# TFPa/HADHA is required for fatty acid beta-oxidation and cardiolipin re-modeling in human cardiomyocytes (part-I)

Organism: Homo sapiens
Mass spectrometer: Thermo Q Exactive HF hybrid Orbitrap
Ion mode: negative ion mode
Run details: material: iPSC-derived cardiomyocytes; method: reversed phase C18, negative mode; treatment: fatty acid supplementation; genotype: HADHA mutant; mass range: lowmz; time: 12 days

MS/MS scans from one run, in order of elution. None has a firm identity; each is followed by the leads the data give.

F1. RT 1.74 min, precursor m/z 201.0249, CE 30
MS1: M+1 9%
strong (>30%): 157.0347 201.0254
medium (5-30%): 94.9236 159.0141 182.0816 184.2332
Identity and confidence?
Mass differences fit C2H2O to 159.0141, CO2 to 157.0347.

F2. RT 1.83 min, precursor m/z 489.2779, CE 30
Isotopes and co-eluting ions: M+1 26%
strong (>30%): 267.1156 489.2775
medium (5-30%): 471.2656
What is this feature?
Best ion formula, uncertain: C28H42O5P-.
Peak formulas, by exact mass: 267.1156 C14H20O3P-; 471.2656 C28H40O4P- (H2O lost); 489.2775 precursor

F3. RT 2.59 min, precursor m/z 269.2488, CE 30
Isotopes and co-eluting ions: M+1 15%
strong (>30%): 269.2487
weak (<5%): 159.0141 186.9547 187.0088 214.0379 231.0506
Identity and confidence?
Best ion formula, uncertain: C17H33O2-.
